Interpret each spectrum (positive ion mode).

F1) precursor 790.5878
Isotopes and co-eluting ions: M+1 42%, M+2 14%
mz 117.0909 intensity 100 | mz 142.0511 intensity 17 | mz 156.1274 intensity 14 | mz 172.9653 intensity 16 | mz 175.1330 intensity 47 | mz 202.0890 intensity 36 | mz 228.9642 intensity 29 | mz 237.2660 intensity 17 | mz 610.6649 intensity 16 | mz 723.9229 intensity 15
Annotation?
Ion formula probably C39H84NO14+. A better scan would help confirm this. RT = 2.9 min CE 23.

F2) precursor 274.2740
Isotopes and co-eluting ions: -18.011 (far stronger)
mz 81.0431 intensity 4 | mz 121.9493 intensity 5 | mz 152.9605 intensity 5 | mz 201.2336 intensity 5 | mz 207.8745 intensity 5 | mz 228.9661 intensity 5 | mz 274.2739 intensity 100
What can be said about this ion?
Ion formula probably C16H36NO2+. RT = 2.8 min CE 23.

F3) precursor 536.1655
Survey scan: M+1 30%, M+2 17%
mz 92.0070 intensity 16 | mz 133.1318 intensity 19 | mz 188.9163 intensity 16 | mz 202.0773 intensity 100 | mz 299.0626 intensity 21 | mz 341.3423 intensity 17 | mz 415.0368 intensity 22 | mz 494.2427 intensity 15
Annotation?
Reads as siloxane background ion. A better scan would help confirm this. Estimated probability 0.93. RT = 2.9 min CE 23.

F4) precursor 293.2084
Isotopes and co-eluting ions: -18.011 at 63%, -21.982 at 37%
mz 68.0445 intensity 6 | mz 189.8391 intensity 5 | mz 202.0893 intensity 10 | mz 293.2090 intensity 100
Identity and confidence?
Ion formula probably C16H30NaO3+. Another ion of the same compound would help confirm this. RT = 2.8 min CE 23.

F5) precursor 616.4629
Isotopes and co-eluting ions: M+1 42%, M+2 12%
mz 73.0242 intensity 28 | mz 89.0594 intensity 38 = C4H9O2+ | mz 117.0910 intensity 100 = C6H13O2+ | mz 175.1334 intensity 42 = C9H19O3+ | mz 233.1740 intensity 34 = C12H25O4+ | mz 380.9078 intensity 30 | mz 412.0102 intensity 30 | mz 463.4080 intensity 30
Which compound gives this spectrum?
Likely PPG (10), CC(O)COC(C)COC(C)COC(C)COC(C)COC(C)COC(C)COC(C)COC(C)COC(C)CO or a close isomer (C30H62O11, [M+NH4]+). Likely class: Organooxygen compounds. A better scan would help confirm this. Estimated probability 0.79. RT = 2.8 min CE 23.
Ranked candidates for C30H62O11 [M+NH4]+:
- PPG (10), CC(O)COC(C)COC(C)COC(C)COC(C)COC(C)COC(C)COC(C)COC(C)COC(C)CO: 31%
- something else: 69%

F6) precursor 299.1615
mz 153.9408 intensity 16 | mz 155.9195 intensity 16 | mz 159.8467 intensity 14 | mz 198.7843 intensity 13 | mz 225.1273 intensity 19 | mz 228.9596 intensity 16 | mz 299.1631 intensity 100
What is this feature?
Ion formula probably C17H24NaO3+. Another ion of the same compound would help confirm this. The spectrum may be mixed. RT = 2.9 min CE 23.

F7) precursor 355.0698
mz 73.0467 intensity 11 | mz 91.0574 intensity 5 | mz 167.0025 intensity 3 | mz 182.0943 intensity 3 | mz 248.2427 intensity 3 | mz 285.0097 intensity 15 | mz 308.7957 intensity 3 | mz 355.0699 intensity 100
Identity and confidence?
Reads as siloxane background ion. Estimated probability 0.95. RT = 2.9 min CE 23.

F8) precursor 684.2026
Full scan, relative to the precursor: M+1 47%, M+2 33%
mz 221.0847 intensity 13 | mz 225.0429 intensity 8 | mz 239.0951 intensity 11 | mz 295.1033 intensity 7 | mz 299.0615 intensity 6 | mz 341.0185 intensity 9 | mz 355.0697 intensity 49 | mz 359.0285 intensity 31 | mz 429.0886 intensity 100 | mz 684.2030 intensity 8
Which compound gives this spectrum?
Reads as siloxane background ion. Estimated probability 0.95. RT = 2.8 min CE 23.

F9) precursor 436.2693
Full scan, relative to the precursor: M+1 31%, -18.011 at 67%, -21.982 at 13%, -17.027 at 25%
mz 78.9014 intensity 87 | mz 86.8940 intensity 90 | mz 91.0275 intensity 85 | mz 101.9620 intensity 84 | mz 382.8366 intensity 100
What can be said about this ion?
Ion formula probably C24H38NO6+. Another ion of the same compound would help confirm this. Some main peaks are unassigned, so the spectrum may be mixed. RT = 2.9 min CE 23.

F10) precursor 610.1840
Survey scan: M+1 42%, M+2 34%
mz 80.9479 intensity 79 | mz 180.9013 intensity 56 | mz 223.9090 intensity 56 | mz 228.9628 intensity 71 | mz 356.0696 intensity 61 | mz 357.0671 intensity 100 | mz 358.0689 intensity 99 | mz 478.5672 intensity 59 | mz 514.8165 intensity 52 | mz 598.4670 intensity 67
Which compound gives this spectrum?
Reads as siloxane background ion. A better scan would help confirm this. Estimated probability 0.93. RT = 2.8 min CE 23.

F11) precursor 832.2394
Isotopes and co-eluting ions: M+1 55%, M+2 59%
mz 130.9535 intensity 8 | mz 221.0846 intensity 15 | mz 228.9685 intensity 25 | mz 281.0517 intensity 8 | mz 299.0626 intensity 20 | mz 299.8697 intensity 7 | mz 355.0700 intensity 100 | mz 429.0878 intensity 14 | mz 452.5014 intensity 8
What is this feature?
Reads as siloxane background ion. Estimated probability 0.95. RT = 2.9 min CE 23.

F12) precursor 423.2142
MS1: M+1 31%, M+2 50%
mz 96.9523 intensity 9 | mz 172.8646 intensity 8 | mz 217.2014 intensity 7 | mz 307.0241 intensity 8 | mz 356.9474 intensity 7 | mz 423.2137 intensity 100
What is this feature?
Ion formula probably C24H32NaO5+. Another ion of the same compound would help confirm this. RT = 2.8 min CE 23.

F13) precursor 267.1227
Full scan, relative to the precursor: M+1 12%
mz 69.0059 intensity 2 | mz 71.0491 intensity 2 = C4H7O+ | mz 83.0492 intensity 4 = C5H7O+ | mz 101.0597 intensity 5 = C5H9O2+ | mz 107.0492 intensity 14 = C7H7O+ | mz 181.9058 intensity 2 | mz 187.9692 intensity 2 | mz 228.9682 intensity 4 | mz 247.2422 intensity 2 | mz 267.1226 intensity 100 = C14H19O5+ precursor
Annotation?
Ion C14H19O5+, likely [M+H]+ of C14H18O5; structure open. Estimated probability 0.73. RT = 2.7 min CE 23.
Ranked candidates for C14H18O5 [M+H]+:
- COC1CC(O)C2OC(c3ccccc3)OCC2O1: 9%
- Methyl 4,6-O-benzylidene-3-deoxy-a-glucopyranoside, COC1OC2COC(c3ccccc3)OC2CC1O: 8%
- CC1OC2COC(c3ccccc3)OC2C(O)C1O: 5%
- O=C(CCc1ccc(O)cc1)OCC1(CO)COC1 (in silico): 4%
- [5-(hydroxymethyl)-2-phenyl-1,3-dioxan-5-yl]methyl acetate, CC(=O)OCC1(CO)COC(c2ccccc2)OC1 (in silico): 3%
- something else: 71%

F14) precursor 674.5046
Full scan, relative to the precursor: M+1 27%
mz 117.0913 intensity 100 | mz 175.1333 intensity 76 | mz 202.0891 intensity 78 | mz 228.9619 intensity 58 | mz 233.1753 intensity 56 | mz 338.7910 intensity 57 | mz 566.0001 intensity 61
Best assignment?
Ion formula probably C33H72NO12+. A better scan would help confirm this. Some main peaks are unassigned, so the spectrum may be mixed. RT = 3.0 min CE 23.

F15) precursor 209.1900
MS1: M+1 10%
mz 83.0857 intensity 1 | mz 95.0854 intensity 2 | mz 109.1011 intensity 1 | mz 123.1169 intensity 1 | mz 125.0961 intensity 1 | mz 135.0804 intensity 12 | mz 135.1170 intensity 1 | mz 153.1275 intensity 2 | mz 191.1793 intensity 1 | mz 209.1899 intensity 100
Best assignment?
Ion formula C14H25O+; adduct and structure open. RT = 2.7 min CE 23.

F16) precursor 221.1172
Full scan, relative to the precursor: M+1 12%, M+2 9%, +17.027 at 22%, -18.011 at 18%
mz 59.0248 intensity 2 | mz 161.0956 intensity 2 = C11H13O+ (loss of C2H4O2) | mz 165.0549 intensity 2 = C9H9O3+ (loss of C4H8) | mz 221.1171 intensity 100 = C13H17O3+ precursor
Which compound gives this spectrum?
Ion formula probably C13H17O3+. Estimated probability 0.89. RT = 2.9 min CE 23.

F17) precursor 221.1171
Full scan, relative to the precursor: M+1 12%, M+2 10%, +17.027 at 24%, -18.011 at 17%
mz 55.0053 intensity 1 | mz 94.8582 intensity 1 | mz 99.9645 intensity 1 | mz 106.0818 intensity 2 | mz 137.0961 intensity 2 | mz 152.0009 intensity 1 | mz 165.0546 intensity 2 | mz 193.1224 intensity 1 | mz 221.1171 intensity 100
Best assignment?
Ion formula probably C13H17O3+. RT = 2.7 min CE 23.

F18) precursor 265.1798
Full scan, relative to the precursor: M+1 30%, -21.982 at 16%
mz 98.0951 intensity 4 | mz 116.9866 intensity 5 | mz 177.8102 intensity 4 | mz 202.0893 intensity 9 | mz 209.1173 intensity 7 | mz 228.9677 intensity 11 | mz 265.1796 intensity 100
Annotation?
Ion formula C16H25O3+; adduct and structure open. A better scan would help confirm this. RT = 2.9 min CE 23.

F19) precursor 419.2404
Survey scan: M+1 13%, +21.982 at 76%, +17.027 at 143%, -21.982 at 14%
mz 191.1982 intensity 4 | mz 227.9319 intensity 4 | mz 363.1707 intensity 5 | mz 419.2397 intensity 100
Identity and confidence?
Ion formula probably C22H36NaO6+. Another ion of the same compound would help confirm this. RT = 2.7 min CE 23.

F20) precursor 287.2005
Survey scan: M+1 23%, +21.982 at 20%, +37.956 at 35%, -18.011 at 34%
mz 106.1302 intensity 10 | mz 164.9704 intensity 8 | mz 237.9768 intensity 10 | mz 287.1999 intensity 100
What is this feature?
Ion formula probably C19H27O2+. A better scan would help confirm this. RT = 2.9 min CE 23.

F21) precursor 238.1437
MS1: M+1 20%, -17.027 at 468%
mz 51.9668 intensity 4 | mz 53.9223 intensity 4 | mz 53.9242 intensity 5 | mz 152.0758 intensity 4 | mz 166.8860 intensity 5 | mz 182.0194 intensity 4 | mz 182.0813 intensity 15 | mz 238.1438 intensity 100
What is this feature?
Ion formula C13H20NO3+; adduct and structure open. A better scan would help confirm this. RT = 2.8 min CE 23.

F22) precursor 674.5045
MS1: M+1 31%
mz 111.0172 intensity 14 | mz 117.0911 intensity 100 = C6H13O2+ | mz 149.1065 intensity 13 | mz 175.1328 intensity 66 = C9H19O3+ | mz 226.0220 intensity 14 | mz 228.9614 intensity 22 | mz 228.9737 intensity 17 | mz 233.1742 intensity 23 = C12H25O4+ | mz 291.2173 intensity 15 = C15H31O5+ | mz 330.7039 intensity 15
Annotation?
[M+NH4]+ of C33H68O12, probably PPG (11), CC(O)COC(C)COC(C)COC(C)COC(C)COC(C)COC(C)COC(C)COC(C)COC(C)COC(C)CO. A better scan would help confirm this. Estimated probability 0.76. RT = 2.8 min CE 23.
Ranked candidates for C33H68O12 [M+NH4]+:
- PPG (11), CC(O)COC(C)COC(C)COC(C)COC(C)COC(C)COC(C)COC(C)COC(C)COC(C)COC(C)CO: 76%
- something else: 24%

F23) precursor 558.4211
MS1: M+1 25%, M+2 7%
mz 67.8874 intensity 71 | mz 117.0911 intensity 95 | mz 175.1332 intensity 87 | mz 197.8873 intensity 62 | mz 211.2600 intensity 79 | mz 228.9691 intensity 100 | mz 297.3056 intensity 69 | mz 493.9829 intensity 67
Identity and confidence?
Ion formula C27H60NO10+; adduct and structure open. A better scan would help confirm this. Some main peaks are unassigned, so the spectrum may be mixed. RT = 2.8 min CE 23.

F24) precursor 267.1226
mz 69.9768 intensity 5 | mz 80.0319 intensity 6 | mz 101.0595 intensity 7 = C5H9O2+ | mz 105.9877 intensity 5 | mz 107.0492 intensity 9 = C7H7O+ | mz 267.1225 intensity 100 = C14H19O5+ precursor
What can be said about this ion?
Ion C14H19O5+, likely [M+H]+ of C14H18O5; structure open. A better scan would help confirm this. Estimated probability 0.73. RT = 2.9 min CE 23.
Ranked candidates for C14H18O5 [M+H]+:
- COC1CC(O)C2OC(c3ccccc3)OCC2O1: 34%
- Methyl 4,6-O-benzylidene-3-deoxy-a-glucopyranoside, COC1OC2COC(c3ccccc3)OC2CC1O: 13%
- something else: 53%

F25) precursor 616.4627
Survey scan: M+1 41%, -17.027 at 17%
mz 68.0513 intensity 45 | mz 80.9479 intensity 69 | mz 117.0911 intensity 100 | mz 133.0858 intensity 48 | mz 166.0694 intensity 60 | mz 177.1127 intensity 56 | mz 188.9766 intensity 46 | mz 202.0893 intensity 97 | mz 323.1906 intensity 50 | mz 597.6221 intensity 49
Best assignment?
Ion formula probably C30H66NO11+. RT = 2.9 min CE 23.

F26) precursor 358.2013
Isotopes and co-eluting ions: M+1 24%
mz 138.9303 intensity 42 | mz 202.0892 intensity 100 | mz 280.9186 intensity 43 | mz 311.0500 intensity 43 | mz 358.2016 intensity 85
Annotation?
Ion formula probably C21H28NO4+. A better scan would help confirm this. RT = 2.8 min CE 23.

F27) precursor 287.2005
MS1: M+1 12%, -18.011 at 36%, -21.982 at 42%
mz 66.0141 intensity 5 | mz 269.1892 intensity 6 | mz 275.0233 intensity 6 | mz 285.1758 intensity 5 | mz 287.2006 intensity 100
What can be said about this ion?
Ion formula probably C19H27O2+. RT = 2.8 min CE 23.

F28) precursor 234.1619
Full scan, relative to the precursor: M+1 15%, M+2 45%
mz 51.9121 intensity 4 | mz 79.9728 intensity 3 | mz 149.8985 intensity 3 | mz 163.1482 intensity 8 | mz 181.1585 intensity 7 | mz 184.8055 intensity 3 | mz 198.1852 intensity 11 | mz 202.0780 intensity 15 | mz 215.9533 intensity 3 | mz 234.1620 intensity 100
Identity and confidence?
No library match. No confident formula. Mass differences fit HCl to 198.1852. RT = 2.9 min CE 23.

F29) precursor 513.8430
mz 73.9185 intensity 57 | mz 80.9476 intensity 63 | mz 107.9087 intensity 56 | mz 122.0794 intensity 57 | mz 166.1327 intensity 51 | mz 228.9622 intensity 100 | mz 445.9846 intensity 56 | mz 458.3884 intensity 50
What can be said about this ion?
Reads as inorganic or metal-containing ion. Estimated probability 0.65. RT = 2.9 min CE 23.

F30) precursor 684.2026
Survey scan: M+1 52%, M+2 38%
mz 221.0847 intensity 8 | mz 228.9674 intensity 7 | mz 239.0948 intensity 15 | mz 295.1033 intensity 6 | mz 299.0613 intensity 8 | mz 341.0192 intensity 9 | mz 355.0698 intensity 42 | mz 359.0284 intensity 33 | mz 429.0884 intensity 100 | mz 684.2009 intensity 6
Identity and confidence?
Reads as siloxane background ion. Estimated probability 0.95. RT = 3.0 min CE 23.

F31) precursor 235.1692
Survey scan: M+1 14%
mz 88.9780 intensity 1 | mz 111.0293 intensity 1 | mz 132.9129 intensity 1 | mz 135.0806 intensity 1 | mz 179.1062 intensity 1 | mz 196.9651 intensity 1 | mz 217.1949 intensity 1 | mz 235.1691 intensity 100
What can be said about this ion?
Ion C15H23O2+, likely [M+H]+ of C15H22O2; structure open. RT = 2.9 min CE 23.

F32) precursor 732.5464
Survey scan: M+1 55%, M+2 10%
mz 80.9478 intensity 19 | mz 89.0640 intensity 13 | mz 115.0756 intensity 19 = C6H11O2+ | mz 117.0910 intensity 100 = C6H13O2+ | mz 126.0161 intensity 13 | mz 175.1332 intensity 63 = C9H19O3+ | mz 228.9713 intensity 25 | mz 233.1749 intensity 21 = C12H25O4+ | mz 285.7556 intensity 16
Annotation?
[M+NH4]+ of C36H74O13; best candidate, uncertain: PPG (12), CC(O)COC(C)COC(C)COC(C)COC(C)COC(C)COC(C)COC(C)COC(C)COC(C)COC(C)COC(C)CO. Likely class: Organooxygen compounds. Estimated probability 0.66. RT = 2.9 min CE 23.
Ranked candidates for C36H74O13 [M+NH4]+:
- PPG (12), CC(O)COC(C)COC(C)COC(C)COC(C)COC(C)COC(C)COC(C)COC(C)COC(C)COC(C)COC(C)CO: 66%
- something else: 34%

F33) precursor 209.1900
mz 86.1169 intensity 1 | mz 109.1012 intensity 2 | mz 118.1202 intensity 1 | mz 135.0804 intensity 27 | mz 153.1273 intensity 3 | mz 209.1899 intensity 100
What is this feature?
Ion formula probably C14H25O+. A better scan would help confirm this. The spectrum may be mixed. RT = 2.9 min CE 23.

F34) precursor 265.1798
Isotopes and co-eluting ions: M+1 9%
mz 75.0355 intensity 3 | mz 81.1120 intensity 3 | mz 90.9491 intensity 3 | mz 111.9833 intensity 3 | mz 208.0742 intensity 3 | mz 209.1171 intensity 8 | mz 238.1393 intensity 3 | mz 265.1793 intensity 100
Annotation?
Ion formula C16H25O3+; adduct and structure open. A better scan would help confirm this. RT = 2.7 min CE 23.

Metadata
Organism or sample type: Homo sapiens
Mass spectrometer: Thermo Orbitrap Exploris 240
Sample metadata: time: 24 hours post infection; treatment: mock infection; material: cultured fibroblast cells; strain: HFF-hTERT fibroblasts; chromatography: Reversed phase; Phenomenex Kinetex C18 (100 x 2.1mm,2.6um)
Project: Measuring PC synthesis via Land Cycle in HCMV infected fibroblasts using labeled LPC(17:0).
